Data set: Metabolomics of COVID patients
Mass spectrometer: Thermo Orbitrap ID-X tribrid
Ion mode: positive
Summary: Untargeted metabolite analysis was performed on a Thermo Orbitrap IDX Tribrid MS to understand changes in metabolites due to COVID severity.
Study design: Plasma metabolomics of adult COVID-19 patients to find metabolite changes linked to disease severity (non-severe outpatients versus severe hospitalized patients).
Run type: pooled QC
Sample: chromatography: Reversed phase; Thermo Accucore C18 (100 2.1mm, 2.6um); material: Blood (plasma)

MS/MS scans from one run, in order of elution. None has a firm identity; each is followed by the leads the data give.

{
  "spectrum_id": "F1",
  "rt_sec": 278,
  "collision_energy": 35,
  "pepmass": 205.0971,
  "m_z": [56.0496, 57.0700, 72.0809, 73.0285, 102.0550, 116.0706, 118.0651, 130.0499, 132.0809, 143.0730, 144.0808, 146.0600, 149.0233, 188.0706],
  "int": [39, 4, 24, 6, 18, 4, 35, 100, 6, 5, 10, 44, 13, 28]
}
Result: The ion is C11H13N2O2+. The spectrum may be mixed.
Peaks:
- 56.0496 C3H6N+
- 57.0700 C4H9+
- 73.0285 C3H5O2+
- 102.0550 C4H8NO2+
- 116.0706 C5H10NO2+ (C6H3N lost)
- 118.0651 C8H8N+ (C3H5NO2 lost)
- 132.0809 C9H10N+ (C2H3NO2 lost)
- 144.0808 C10H10N+ (CH3NO2 lost)
- 146.0600 C9H8NO+ (C2H5NO lost)
- 188.0706 C11H10NO2+ (NH3 lost)

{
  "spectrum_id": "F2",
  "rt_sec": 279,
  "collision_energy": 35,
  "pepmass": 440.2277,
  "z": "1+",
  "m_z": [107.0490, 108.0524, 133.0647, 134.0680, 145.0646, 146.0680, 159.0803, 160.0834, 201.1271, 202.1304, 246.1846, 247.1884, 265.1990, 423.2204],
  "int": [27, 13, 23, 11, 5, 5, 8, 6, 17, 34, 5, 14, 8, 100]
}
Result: The ion is C22H34NO8+. This scan alone may not settle the call. Much of the strong signal is not assigned to this ion.

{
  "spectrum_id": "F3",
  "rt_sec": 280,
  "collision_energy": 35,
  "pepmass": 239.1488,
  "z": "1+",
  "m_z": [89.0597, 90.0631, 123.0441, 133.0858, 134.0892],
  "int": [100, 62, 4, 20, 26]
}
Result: Tentatively pentaethylene glycol, OCCOCCOCCOCCOCCO (C10H22O6, [M+H]+).
Chance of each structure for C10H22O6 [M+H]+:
- pentaethylene glycol, OCCOCCOCCOCCOCCO (0.51)
- none of these (0.49)
Peaks:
- 89.0597 C4H9O2+
- 123.0441 C7H7O2+
- 133.0858 C6H13O3+

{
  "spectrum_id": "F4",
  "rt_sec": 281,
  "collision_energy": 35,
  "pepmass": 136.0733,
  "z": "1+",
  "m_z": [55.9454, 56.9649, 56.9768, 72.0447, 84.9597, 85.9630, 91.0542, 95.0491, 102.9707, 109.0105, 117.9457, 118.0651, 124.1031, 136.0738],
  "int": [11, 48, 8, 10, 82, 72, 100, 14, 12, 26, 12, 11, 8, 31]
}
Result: The ion is C6H11NNaO+. Another ion of the same compound would help confirm this. Much of the strong signal is not assigned to this ion.

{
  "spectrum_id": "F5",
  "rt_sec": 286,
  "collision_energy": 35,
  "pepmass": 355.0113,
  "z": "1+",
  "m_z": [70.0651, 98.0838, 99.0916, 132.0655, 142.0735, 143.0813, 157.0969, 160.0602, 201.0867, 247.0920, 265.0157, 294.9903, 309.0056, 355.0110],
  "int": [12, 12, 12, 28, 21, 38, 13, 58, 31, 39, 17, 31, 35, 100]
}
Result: Losses from the precursor: CH2O2 to 309.0056, C2H4O2 to 294.9903. By mass alone: 143.0813 C6H11N2O2+, 132.0655 C5H10NO3+, 99.0916 C5H11N2+, 70.0651 C4H8N+.

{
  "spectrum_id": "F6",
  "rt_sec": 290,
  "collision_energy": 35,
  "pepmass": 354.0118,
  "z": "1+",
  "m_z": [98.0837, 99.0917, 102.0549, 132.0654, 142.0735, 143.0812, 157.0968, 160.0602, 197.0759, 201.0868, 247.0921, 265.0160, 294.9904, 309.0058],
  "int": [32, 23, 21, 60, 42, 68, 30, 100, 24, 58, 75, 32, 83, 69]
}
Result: By mass alone: 143.0812 C6H11N2O2+, 132.0654 C5H10NO3+, 102.0549 C4H8NO2+, 99.0917 C5H11N2+.

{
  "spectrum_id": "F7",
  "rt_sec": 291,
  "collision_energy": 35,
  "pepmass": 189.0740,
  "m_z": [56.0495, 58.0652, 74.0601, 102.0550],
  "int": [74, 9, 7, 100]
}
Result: Best ion formula, uncertain: C11H10NO2+. What was isolated is the M+1 isotope of that ion. The spectrum may be mixed.

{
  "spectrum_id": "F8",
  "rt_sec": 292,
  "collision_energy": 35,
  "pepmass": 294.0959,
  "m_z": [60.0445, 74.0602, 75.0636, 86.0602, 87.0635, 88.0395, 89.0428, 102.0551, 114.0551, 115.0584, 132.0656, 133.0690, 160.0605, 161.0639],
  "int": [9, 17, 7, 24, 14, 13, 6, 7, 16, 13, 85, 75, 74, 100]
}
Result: By mass alone: 160.0605 C6H10NO4+, 132.0656 C5H10NO3+, 114.0551 C5H8NO2+, 102.0551 C4H8NO2+, 88.0395 C3H6NO2+, 86.0602 C4H8NO+, 74.0602 C3H8NO+, 60.0445 C2H6NO+. The spectrum may be mixed.

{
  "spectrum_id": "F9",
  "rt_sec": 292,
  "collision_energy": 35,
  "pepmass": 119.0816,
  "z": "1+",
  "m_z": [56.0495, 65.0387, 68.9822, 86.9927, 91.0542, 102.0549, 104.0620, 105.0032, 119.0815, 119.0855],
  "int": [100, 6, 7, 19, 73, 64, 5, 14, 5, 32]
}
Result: Ion C4H11N2O2+, likely [M+H]+ of C4H10N2O2; structure open. Likely class: Carboxylic acids and derivatives. The spectrum may be mixed.
Chance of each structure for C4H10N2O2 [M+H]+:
- 2,4-Diaminobutyric acid, NCCC(N)C(=O)O (0.47)
- N-(2-Aminoethyl)glycine, NCCNCC(=O)O (0.15)
- 2,3-diaminobutanoic acid, CC(N)C(N)C(=O)O (0.03)
- none of these (0.35)
Peaks:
- 56.0495 C3H6N+ (CH5NO2 lost)
- 102.0549 C4H8NO2+ (NH3 lost)
- 119.0815 C4H11N2O2+ (precursor)

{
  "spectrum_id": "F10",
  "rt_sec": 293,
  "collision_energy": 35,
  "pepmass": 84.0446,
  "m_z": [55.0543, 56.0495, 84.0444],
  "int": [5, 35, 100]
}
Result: Ion C4H6NO+, likely [M+H]+ of C4H5NO; structure open. This scan alone may not settle the call.
Peaks:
- 56.0495 C3H6N+ (CO lost)
- 84.0444 C4H6NO+ (precursor)

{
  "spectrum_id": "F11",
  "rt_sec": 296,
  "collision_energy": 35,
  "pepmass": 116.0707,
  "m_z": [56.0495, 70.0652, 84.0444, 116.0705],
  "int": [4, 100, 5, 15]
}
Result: Likely Proline, O=C(O)C1CCCN1 (C5H9NO2, [M+H]+). Likely class: Carboxylic acids and derivatives.
Chance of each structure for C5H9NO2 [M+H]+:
- Proline, O=C(O)C1CCCN1 (0.71)
- none of these (0.29)
Peaks:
- 56.0495 C3H6N+ (C2H4O2 lost)
- 70.0652 C4H8N+ pyrrolinium (proline/pyrrolidine immonium)
- 84.0444 C4H6NO+ (CH4O lost)
- 116.0705 C5H10NO2+ (precursor)

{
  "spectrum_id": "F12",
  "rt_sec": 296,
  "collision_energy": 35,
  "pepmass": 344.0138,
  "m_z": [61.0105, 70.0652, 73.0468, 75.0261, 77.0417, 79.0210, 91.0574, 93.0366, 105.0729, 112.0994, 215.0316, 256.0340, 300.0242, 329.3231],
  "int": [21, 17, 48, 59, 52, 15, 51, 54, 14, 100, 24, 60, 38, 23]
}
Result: Losses from the precursor: CO2 to 300.0242. By mass alone: 70.0652 C4H8N+. The spectrum may be mixed.

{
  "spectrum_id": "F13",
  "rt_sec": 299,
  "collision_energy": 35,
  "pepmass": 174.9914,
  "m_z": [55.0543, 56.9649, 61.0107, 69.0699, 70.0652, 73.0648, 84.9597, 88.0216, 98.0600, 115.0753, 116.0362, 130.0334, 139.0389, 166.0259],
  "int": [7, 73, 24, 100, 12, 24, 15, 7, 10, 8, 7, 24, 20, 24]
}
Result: Not annotated. The spectrum may be mixed.

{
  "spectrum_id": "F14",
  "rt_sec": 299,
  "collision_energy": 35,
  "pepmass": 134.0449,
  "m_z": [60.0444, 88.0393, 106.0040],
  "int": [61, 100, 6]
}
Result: Likely Iminodiacetic acid, O=C(O)CNCC(=O)O (C4H7NO4, [M+H]+). Likely class: Carboxylic acids and derivatives.
Chance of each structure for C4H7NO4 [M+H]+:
- Iminodiacetic acid, O=C(O)CNCC(=O)O (0.79)
- none of these (0.21)
Peaks:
- 60.0444 C2H6NO+ (C2H2O3 lost)
- 88.0393 C3H6NO2+ (CH2O2 lost)

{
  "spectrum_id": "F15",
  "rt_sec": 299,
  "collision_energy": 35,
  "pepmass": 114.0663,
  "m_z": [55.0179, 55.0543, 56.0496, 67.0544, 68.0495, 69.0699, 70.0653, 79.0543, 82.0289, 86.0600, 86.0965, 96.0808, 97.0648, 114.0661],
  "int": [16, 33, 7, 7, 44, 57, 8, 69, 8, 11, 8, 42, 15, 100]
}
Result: The ion is C4H8N3O+. The spectrum may be mixed.

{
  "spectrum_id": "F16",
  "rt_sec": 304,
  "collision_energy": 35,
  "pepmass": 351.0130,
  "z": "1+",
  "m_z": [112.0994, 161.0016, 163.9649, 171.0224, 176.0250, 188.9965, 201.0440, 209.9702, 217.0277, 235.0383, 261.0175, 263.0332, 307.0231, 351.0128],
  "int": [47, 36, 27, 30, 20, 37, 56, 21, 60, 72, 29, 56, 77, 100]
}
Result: Ranked ion formulas (unconfirmed): C10H11N2O10S+ 0.35. Losses from the precursor: CO2 to 307.0231.

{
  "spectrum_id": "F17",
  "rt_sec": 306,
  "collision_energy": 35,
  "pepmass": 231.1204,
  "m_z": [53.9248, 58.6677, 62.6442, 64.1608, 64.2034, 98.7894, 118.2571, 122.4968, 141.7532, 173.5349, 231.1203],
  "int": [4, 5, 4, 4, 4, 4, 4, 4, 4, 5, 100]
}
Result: The ion is C9H20NaO5+. Another ion of the same compound would help confirm this.

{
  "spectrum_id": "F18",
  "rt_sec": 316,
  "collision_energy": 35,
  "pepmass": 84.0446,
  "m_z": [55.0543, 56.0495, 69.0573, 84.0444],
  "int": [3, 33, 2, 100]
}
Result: Ion C4H6NO+, likely [M+H]+ of C4H5NO; structure open.
Peaks:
- 56.0495 C3H6N+ (CO lost)
- 84.0444 C4H6NO+ (precursor)

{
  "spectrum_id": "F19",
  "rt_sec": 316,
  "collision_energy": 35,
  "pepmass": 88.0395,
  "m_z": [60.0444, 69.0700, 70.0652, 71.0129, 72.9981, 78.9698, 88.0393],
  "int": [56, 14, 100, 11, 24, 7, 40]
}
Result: Ion C3H6NO2+, likely [M+H]+ of C3H5NO2; structure open.

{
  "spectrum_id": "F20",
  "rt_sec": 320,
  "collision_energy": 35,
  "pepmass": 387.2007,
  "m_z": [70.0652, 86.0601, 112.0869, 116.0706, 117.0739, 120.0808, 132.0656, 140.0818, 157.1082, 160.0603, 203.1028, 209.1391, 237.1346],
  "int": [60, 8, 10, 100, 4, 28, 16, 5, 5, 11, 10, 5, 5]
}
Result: By mass alone: 160.0603 C6H10NO4+, 157.1082 C6H13N4O+, 140.0818 C6H10N3O+, 132.0656 C5H10NO3+, 120.0808 C8H10N+, 116.0706 C5H10NO2+, 112.0869 C5H10N3+, 86.0601 C4H8NO+, 70.0652 C4H8N+.

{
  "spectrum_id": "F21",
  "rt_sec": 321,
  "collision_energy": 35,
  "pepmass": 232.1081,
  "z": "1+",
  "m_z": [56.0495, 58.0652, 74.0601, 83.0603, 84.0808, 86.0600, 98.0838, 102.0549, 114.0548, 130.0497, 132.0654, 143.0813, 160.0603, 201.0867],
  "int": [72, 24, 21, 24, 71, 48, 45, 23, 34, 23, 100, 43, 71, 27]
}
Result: The ion is C12H14N3O2+. Likely class: Azoles. This scan alone may not settle the call.
Peaks:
- 56.0495 C3H6N+
- 58.0652 C3H8N+
- 74.0601 C3H8NO+
- 83.0603 C4H7N2+
- 84.0808 C5H10N+
- 86.0600 C4H8NO+
- 102.0549 C4H8NO2+
- 114.0548 C5H8NO2+
- 143.0813 C6H11N2O2+ (C6H3N lost)

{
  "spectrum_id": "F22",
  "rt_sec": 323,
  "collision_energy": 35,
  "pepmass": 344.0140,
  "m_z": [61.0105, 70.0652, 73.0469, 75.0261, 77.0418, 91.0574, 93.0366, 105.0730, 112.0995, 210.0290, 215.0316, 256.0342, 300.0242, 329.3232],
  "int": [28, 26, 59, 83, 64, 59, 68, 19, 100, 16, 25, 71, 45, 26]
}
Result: Losses from the precursor: CO2 to 300.0242. By mass alone: 70.0652 C4H8N+. The spectrum may be mixed.

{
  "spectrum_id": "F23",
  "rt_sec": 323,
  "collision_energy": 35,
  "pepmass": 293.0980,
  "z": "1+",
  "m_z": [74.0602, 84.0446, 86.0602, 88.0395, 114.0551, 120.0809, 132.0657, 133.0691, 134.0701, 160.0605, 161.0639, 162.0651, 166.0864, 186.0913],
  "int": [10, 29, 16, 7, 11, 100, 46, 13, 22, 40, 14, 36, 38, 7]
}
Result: Likely EDTA, O=C(O)CN(CCN(CC(=O)O)CC(=O)O)CC(=O)O or a close isomer (C10H16N2O8, [M+H]+). Likely class: Carboxylic acids and derivatives.
Chance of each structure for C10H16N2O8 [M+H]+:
- EDTA, O=C(O)CN(CCN(CC(=O)O)CC(=O)O)CC(=O)O (0.50)
- O=CC(O)N(CCN(CC(=O)O)CC(=O)O)CC(=O)O (0.08)
- CC(=O)ON(CCN(CC(=O)O)CC(=O)O)CC(=O)O (0.05)
- O=COCN(CCN(COC=O)CC(=O)O)CC(=O)O (0.04)
- C=C(OO)N(CCN(CC(=O)O)CC(=O)O)C(=C)OO (0.03)
- none of these (0.30)
Peaks:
- 74.0602 C3H8NO+
- 84.0446 C4H6NO+
- 86.0602 C4H8NO+
- 88.0395 C3H6NO2+
- 114.0551 C5H8NO2+
- 120.0809 C8H10N+
- 132.0657 C5H10NO3+
- 160.0605 C6H10NO4+
- 166.0864 C9H12NO2+

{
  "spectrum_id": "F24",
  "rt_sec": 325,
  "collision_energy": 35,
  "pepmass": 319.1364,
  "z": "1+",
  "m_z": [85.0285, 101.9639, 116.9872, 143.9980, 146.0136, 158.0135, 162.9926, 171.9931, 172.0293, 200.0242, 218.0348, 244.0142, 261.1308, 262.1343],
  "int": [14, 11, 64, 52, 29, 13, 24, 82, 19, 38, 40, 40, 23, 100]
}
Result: Best ion formula, uncertain: C12H24NaO8+. This scan alone may not settle the call. Much of the strong signal is not assigned to this ion.

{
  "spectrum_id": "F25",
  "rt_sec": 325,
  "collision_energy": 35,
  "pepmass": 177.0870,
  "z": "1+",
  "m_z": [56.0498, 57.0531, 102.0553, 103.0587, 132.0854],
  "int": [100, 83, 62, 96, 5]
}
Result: Likely Ethylenediaminediacetic acid, O=C(O)CNCCNCC(=O)O (C6H12N2O4, [M+H]+). Much of the strong signal is not assigned to this ion.

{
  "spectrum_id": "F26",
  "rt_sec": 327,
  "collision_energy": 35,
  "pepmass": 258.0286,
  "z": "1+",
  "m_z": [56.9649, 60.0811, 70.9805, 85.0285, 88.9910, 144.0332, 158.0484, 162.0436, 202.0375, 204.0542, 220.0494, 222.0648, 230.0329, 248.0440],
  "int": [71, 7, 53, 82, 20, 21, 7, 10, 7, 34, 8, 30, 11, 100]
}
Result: Losses from the precursor: CO to 230.0329. By mass alone: 85.0285 C4H5O2+, 60.0811 C3H10N+.

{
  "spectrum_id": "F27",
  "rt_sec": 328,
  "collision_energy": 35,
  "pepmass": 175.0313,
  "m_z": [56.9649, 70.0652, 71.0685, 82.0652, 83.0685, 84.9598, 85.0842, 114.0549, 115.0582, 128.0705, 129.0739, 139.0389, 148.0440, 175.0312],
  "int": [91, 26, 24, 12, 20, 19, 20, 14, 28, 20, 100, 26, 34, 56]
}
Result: By mass alone: 114.0549 C5H8NO2+.

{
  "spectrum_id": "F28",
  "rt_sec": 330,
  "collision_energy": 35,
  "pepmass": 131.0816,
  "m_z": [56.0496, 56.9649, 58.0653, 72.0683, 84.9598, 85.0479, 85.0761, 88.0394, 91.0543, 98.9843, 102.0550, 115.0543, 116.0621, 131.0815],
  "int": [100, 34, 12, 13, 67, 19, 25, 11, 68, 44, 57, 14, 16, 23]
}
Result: Ion C5H11N2O2+, likely [M+H]+ of C5H10N2O2; structure open. Much of the strong signal is not assigned to this ion. The spectrum may be mixed.

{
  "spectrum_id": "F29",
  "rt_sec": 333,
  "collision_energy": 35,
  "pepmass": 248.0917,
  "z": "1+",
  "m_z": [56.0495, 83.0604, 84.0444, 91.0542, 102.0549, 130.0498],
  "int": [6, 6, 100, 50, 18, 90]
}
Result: [M+H-H2O]+ of C13H15NO5; a weak lead is N-Phenylacetylglutamic acid, O=C(O)CCC(NC(=O)Cc1ccccc1)C(=O)O or something close to it. Likely class: Carboxylic acids and derivatives.
Chance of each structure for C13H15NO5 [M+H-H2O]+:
- N-Phenylacetylglutamic acid, O=C(O)CCC(NC(=O)Cc1ccccc1)C(=O)O (0.44)
- none of these (0.56)
Peaks:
- 56.0495 C3H6N+
- 84.0444 C4H6NO+
- 91.0542 C7H7+
- 102.0549 C4H8NO2+
- 130.0498 C5H8NO3+
